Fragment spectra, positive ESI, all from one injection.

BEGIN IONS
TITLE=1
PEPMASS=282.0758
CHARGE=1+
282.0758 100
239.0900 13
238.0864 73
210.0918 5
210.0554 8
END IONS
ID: Fragment formulas: 238.0864 C15H12NO2+, 210.0918 C14H12NO+, 210.0554 C13H8NO2+. Likely formula C16H11NO4 ([M+H]+, ion C16H12NO4+). Observed at 1.3 min.

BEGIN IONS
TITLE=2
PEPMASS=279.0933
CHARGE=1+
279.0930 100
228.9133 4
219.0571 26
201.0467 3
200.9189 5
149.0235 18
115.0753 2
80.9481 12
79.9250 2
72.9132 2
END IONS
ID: Ion formula C18H16OP+; adduct and structure open. This scan alone may not settle the call. Observed at 1.3 min.

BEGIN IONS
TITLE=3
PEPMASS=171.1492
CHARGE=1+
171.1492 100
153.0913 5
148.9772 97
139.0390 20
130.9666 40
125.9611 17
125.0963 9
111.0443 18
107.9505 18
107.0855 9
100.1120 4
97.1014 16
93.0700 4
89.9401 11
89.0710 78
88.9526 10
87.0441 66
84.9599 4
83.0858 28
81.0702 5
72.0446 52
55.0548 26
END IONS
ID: Main product ions: 89.0710 C3H9N2O+, 83.0858 C6H11+, 72.0446 C3H6NO+. Likely formula C9H18N2O ([M+H]+, ion C9H19N2O+). Observed at 1.3 min.

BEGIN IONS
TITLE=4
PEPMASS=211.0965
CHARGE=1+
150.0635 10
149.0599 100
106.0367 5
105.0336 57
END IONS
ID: Assigned ions: 149.0599 C9H9O2+, 105.0336 C7H5O+. Tentatively 2-(2-Hydroxyethoxy)ethyl benzoate, O=C(OCCOCCO)c1ccccc1 or a related isomer (C11H14O4, [M+H]+). Observed at 1.3 min.
Possible structures for C11H14O4 [M+H]+ (probability): 2-(2-Hydroxyethoxy)ethyl benzoate, O=C(OCCOCCO)c1ccccc1: 44%; none of these: 56%

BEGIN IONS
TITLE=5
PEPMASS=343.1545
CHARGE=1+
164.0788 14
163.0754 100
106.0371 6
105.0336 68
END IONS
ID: Assigned ions: 163.0754 C10H11O2+, 105.0336 C7H5O+. [M+H]+ of C20H22O5; best candidate, uncertain: Di(propylene glycol) dibenzoate, CC(COCC(C)OC(=O)c1ccccc1)OC(=O)c1ccccc1. Observed at 1.3 min.
Possible structures for C20H22O5 [M+H]+ (probability): Di(propylene glycol) dibenzoate, CC(COCC(C)OC(=O)c1ccccc1)OC(=O)c1ccccc1: 61%; 2-(2-benzoyloxypropoxy)propyl benzoate, CC(COC(=O)c1ccccc1)OCC(C)OC(=O)c1ccccc1: 11%; 3-(3-benzoyloxypropoxy)propyl benzoate, O=C(OCCCOCCCOC(=O)c1ccccc1)c1ccccc1: 10%; 2-(1-benzoyloxypropan-2-yloxy)propyl benzoate, CC(COC(=O)c1ccccc1)OC(C)COC(=O)c1ccccc1: 9%; none of these: 9%

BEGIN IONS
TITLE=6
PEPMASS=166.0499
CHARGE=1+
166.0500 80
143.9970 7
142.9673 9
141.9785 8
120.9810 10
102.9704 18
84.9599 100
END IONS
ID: Likely calcium adduct ion: CaC2H12N3O3+. Observed at 1.3 min.

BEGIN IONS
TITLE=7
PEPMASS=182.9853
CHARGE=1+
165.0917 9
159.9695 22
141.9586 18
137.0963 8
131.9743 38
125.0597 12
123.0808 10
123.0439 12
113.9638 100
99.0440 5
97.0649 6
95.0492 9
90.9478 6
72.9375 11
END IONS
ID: Likely iron adduct ion: FeC5H7N2O2+. This scan alone may not settle the call. Observed at 1.3 min.

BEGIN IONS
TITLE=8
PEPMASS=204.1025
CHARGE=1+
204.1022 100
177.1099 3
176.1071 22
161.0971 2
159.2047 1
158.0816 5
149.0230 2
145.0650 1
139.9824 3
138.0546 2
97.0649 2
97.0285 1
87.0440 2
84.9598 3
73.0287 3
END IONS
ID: Assigned ions: 176.1071 C11H14NO+, 138.0546 C7H8NO2+, 87.0440 C4H7O2+, 73.0287 C3H5O2+. Likely formula C12H13NO2 ([M+H]+, ion C12H14NO2+). Observed at 1.4 min.
Possible structures (probability): Metaxalone, Cc1cc(C)cc(OCC2CN=C(O)O2)c1 as [M+H-H2O]+: 16%; 5-benzylidene-4,4-dimethyl-1,2-oxazolidin-3-one, CC1(C)C(=O)NOC1=Cc1ccccc1 as [M+H]+: 5%; 8-methoxy-5-methylidene-3,4-dihydro-1H-3-benzazepin-2-one, C=C1CNC(=O)Cc2cc(OC)ccc21 as [M+H]+: 5%; 5,6-diethyl-1H-indole-2,3-dione, CCc1cc2c(cc1CC)C(=O)C(=O)N2 as [M+H]+: 4%; none of these: 70%

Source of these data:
Sample origin: Homo sapiens
Acquired on: Q Exactive
Method: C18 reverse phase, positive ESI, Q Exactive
Run type: standard
Extract: ethanol-water (9:1)
Accession: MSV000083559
